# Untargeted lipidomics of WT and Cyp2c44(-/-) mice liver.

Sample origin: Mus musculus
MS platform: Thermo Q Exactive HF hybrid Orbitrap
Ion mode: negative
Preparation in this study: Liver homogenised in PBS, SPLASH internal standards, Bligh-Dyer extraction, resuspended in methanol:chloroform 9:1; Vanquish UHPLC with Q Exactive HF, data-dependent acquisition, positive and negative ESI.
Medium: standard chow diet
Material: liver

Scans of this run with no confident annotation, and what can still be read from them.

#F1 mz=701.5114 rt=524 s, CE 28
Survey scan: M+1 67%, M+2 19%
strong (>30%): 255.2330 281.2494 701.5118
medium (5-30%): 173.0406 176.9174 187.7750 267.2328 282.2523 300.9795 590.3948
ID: Tentatively CCCCCC=CCCCCCCCCCCC(=O)OC(COC(=O)CCCCCCCCCCCCCCC)COP(=O)(O)OCC or a related isomer (C39H75O8P, [M-H]-). Likely class: Glycerophospholipids. Confidence 0.52.
Peak formulas, by exact mass: 255.2330: C16H31O2-; 267.2328: C17H31O2-; 281.2494: C18H33O2-; 701.5118: precursor
Candidates for C39H75O8P [M-H]-, with the chance of each: 1-palmitoyl-2-oleoyl-glycero-3-phosphoethanol, CCCCCCCCC=CCCCCCCCC(=O)OC(COC(=O)CCCCCCCCCCCCCCC)COP(=O)(O)OCC (0.30); CCCCCCCCC=CCCCCCCCC(=O)OCC(COP(=O)(O)OCC)OC(=O)CCCCCCCCCCCCCCC (0.20); CCCCCC=CCCCCCCCCCCC(=O)OC(COC(=O)CCCCCCCCCCCCCCC)COP(=O)(O)OCC (0.19); CCCCCCCCC=CCCCCCCCC(=O)OC(COC(=O)CCCCCCCCCCCCCCC)COP(=O)(O)CCO (0.03); something else (0.28)

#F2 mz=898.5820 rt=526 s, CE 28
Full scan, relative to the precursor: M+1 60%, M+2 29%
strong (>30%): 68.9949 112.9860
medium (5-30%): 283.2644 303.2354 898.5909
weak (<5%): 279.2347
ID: Ion formula probably C46H86NNaO12P-. Another ion of the same compound would help confirm this. Confidence 0.80.
Peak formulas, by exact mass: 112.9860: C2H2NaO4-; 283.2644: C18H35O2-; 898.5909: precursor

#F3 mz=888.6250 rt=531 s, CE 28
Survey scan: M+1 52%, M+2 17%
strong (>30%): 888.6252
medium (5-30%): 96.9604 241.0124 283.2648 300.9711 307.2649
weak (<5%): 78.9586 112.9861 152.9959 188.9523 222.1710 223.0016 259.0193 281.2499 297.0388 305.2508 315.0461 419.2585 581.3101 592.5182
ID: Ion formula probably C48H90NO11S-. Another ion of the same compound would help confirm this. Confidence 0.78.
Peak formulas, by exact mass: 96.9604: HO4S-; 222.1710: C10H24NO4-; 281.2499: C18H33O2-; 283.2648: C18H35O2-; 307.2649: C20H35O2-; 419.2585: C28H35O3-; 592.5182: C33H70NO7-; 888.6252: precursor

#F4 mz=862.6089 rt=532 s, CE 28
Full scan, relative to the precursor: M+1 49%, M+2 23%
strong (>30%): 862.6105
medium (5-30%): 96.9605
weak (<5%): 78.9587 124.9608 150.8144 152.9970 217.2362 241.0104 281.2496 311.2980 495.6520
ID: Likely formula C46H89NO11S ([M-H]-, ion C46H88NO11S-). Confidence 0.82.
Peak formulas, by exact mass: 96.9605: HO4S-; 281.2496: C18H33O2-; 862.6105: precursor

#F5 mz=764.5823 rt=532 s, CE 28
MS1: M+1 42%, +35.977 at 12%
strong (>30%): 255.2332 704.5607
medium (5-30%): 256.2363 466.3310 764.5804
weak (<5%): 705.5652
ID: Likely formula C40H82NO7P ([M+HCOO]-, ion C41H83NO9P-). Confidence 0.97.
Peak formulas, by exact mass: 255.2332: C16H31O2-; 466.3310: C23H49NO6P-; 704.5607: C39H79NO7P- (loss of C2H4O2); 764.5804: precursor

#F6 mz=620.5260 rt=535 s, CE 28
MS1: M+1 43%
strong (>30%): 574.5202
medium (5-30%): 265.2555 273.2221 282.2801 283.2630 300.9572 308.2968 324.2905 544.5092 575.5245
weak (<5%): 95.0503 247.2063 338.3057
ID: Ion formula probably C38H70NO5-. Confidence 0.84.
Peak formulas, by exact mass: 247.2063: C17H27O-; 273.2221: C19H29O-; 282.2801: C18H36NO-; 308.2968: C20H38NO-; 324.2905: C20H38NO2-; 338.3057: C21H40NO2-; 544.5092: C36H66NO2- (loss of C2H4O3); 574.5202: C37H68NO3- (loss of CH2O2)

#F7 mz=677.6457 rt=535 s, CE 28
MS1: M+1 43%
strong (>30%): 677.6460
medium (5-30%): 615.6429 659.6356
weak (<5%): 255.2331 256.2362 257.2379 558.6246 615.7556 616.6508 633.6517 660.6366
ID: Likely formula C44H86O4 ([M-H]-, ion C44H85O4-).

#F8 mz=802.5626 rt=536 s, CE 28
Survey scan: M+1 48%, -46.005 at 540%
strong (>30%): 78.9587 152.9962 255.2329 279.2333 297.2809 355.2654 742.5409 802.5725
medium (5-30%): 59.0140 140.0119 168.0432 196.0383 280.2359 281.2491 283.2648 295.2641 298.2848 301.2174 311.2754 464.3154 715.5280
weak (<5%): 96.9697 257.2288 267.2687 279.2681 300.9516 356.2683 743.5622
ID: Neutral losses: C2H4O2 to 742.5409. Low-mass fragments fit 59.0140 C2H3O2-. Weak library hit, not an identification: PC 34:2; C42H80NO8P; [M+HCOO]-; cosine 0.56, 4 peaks.
